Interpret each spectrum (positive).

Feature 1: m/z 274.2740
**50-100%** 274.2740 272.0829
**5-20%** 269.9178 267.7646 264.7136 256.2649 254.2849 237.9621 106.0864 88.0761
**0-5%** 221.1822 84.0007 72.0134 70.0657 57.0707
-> The ion is C16H36NO2+. RT 712 s.

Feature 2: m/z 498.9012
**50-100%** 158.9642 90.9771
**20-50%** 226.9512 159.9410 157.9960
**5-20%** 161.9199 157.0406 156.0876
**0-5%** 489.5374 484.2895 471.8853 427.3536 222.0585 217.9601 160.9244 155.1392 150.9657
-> Likely salt cluster ion: C7H3O10F6Na6+. Confidence 0.96. RT 712 s.

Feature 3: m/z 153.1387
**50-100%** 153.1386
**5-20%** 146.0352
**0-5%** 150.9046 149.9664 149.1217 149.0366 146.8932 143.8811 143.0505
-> Ion formula probably C9H17N2+. RT 713 s.

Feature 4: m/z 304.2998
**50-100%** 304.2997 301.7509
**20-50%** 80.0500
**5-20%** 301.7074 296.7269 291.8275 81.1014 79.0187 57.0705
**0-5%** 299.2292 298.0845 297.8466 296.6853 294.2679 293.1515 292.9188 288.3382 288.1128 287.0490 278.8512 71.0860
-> Ion formula probably C21H38N+. RT 715 s.

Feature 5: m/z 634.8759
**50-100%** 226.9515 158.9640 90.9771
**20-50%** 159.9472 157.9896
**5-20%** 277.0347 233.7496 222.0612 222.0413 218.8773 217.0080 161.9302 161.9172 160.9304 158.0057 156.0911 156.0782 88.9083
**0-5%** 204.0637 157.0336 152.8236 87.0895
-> Likely inorganic or metal-containing ion. Confidence 0.80. RT 715 s.

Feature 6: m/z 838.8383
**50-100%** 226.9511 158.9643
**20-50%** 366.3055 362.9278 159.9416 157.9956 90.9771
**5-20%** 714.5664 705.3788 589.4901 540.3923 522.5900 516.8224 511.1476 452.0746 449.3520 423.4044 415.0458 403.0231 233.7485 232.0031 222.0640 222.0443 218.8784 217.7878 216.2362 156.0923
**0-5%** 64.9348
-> Likely salt cluster ion: C12H8O20F6Na11+. A better scan would help confirm this. Confidence 0.88. RT 716 s.

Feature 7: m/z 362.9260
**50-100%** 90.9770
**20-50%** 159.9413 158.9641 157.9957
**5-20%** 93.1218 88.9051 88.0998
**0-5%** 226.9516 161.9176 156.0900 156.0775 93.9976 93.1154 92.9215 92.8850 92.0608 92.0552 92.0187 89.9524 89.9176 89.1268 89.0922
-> Likely inorganic or metal-containing ion. Confidence 0.80. RT 717 s.

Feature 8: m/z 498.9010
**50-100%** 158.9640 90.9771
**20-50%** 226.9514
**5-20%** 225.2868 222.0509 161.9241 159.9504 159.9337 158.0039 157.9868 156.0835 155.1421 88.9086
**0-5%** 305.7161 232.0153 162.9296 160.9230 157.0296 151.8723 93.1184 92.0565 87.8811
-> Likely salt cluster ion: C7H3O10F6Na6+. Confidence 0.96. RT 718 s.

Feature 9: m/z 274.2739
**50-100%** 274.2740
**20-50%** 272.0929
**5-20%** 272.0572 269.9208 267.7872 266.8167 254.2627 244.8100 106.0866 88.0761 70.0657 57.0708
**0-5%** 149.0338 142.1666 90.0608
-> The ion is C16H36NO2+. A better scan would help confirm this. RT 718 s.

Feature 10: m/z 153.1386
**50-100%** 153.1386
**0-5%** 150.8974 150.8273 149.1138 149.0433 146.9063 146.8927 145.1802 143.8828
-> Ion formula probably C9H17N2+. RT 719 s.

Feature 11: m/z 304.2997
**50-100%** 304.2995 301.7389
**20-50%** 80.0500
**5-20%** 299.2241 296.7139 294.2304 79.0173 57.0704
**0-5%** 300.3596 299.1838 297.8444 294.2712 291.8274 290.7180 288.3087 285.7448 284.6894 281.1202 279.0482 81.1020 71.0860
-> The ion is C21H38N+. RT 721 s.

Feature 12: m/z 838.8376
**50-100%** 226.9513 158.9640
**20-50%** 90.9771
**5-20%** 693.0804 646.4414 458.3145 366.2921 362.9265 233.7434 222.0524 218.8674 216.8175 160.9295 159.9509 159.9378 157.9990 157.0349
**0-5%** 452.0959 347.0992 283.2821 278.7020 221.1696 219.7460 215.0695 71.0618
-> Likely salt cluster ion: C12H8O20F6Na11+. A better scan would help confirm this. Confidence 0.88. RT 722 s.

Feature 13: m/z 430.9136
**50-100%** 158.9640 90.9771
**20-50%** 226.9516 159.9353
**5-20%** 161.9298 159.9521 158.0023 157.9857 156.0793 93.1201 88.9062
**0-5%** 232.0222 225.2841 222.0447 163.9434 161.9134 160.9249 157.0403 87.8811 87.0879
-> Likely salt cluster ion: C6H6O12Na7+. Confidence 0.84. RT 722 s.

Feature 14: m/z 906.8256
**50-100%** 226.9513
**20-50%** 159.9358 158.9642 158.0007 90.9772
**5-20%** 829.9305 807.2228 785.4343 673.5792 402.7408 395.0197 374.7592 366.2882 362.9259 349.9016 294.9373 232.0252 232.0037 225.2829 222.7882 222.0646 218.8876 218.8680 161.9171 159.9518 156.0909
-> Likely salt cluster ion: C13H13O26Na14+. Confidence 0.57. RT 724 s.

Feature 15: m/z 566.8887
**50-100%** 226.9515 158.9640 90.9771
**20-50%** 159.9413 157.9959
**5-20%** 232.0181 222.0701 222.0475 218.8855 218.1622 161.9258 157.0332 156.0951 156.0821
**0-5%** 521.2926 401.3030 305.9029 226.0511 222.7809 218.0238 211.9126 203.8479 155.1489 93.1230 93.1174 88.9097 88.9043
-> Likely inorganic or metal-containing ion. Confidence 0.80. RT 725 s.

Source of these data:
MS platform: Q Exactive HF
Run details: run type: blank
Study: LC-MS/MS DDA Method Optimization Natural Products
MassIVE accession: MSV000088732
